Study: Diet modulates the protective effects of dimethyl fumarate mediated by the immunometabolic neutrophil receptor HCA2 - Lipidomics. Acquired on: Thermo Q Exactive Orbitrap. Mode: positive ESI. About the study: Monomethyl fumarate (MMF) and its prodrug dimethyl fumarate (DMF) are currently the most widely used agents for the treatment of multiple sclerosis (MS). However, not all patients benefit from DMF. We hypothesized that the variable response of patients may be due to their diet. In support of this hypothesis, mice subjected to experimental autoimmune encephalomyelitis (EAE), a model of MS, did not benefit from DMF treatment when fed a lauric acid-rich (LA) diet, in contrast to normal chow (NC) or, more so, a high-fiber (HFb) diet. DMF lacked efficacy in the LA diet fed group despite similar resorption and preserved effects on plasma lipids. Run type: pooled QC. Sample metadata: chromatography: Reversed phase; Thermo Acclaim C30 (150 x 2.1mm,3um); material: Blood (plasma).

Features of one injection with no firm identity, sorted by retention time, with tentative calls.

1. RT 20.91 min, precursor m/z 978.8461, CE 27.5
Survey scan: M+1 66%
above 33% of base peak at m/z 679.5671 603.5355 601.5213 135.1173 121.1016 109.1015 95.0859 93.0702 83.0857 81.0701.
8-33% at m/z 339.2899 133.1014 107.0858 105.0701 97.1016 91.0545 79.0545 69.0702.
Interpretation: Ion formula probably C63H110NO6+.

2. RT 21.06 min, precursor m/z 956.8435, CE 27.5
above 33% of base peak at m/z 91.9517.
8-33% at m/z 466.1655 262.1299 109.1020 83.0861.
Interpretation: Ion formula probably C61H112NO6+. What was isolated is the M+2 isotope of that ion.

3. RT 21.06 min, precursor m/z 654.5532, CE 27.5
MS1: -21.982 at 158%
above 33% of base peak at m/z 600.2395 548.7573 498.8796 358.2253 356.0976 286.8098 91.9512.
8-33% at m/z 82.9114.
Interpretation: Likely inorganic or metal-containing ion. (p = 0.65)

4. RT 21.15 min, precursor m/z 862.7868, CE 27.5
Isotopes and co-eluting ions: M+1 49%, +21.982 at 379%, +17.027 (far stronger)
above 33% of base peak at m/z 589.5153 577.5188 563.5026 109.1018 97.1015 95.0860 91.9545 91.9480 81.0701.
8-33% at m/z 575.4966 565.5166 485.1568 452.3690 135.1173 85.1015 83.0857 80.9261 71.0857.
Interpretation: Composition C54H104NO6+; not identified further. (p = 1.00).
Peaks:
- 577.5188 C37H69O4+
- 575.4966 C36H65NO4+•
- 563.5026 C36H67O4+
- 452.3690 C31H48O2+•
- 135.1173 C10H15+
- 109.1018 C8H13+
- 97.1015 C7H13+
- 95.0860 C7H11+
- 85.1015 C6H13+
- 83.0857 C6H11+
- 81.0701 C6H9+
- 71.0857 C5H11+

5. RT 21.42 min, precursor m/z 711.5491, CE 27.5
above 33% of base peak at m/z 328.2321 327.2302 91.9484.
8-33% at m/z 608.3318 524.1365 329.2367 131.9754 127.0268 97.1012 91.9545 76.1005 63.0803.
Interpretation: Ion formula probably C47H76KO2+. Another ion of the same compound would help confirm this. Much of the strong signal is not assigned to this ion. The spectrum may be mixed.

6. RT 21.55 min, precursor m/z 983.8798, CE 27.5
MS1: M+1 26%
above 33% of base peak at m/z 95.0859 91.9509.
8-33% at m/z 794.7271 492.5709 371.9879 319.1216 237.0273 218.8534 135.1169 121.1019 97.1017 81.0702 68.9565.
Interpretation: Composition C63H116NO6+; not identified further. What was isolated is the M+1 isotope of that ion.

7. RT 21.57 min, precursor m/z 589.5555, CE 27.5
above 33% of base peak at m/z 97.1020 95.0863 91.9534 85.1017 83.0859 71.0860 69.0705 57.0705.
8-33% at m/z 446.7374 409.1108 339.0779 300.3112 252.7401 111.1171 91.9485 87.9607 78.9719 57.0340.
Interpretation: Ion formula probably C39H73O3+.
Peaks:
- 111.1171 C8H15+
- 97.1020 C7H13+
- 95.0863 C7H11+
- 85.1017 C6H13+
- 83.0859 C6H11+
- 71.0860 C5H11+
- 69.0705 C5H9+
- 57.0705 C4H9+
- 57.0340 C3H5O+

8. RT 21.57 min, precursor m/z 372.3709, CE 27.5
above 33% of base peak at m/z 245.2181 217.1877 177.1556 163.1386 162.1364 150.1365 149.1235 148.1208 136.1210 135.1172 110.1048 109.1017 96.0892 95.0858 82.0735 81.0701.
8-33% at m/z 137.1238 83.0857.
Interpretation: Unknown. The spectrum may be mixed.

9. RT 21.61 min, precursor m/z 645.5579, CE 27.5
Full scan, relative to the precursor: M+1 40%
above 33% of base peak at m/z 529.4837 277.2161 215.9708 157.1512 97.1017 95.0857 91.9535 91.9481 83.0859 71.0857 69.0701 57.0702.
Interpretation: Composition C43H74NaO2+; not identified further. Likely class: Steroids and steroid derivatives. Another ion of the same compound would help confirm this. (p = 0.98).
Peaks:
- 97.1017 C7H13+
- 95.0857 C7H11+
- 83.0859 C6H11+
- 71.0857 C5H11+
- 69.0701 C5H9+
- 57.0702 C4H9+

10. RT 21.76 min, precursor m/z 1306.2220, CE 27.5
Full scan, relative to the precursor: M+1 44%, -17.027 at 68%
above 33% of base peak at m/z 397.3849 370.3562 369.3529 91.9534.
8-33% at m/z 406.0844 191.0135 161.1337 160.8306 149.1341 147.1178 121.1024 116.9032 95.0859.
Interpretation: Unassigned.

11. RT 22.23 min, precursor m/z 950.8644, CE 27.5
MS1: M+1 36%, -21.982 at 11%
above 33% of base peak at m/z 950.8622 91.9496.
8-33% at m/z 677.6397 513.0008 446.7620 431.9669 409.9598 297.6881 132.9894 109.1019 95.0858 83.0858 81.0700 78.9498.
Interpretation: Not annotated.

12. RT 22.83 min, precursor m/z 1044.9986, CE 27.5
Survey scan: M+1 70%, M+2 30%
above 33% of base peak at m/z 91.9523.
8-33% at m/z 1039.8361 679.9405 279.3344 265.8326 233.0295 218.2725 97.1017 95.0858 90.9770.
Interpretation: Unknown.

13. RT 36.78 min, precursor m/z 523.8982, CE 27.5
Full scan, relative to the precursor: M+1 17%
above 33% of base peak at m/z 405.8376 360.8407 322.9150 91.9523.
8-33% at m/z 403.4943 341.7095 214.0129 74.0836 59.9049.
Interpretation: Likely inorganic or metal-containing ion. (p = 0.65)

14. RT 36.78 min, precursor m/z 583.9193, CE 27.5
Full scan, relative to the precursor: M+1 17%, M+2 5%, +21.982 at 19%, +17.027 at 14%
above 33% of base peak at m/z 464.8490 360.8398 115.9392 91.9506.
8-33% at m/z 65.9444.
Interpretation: Likely inorganic or metal-containing ion. (p = 0.65)
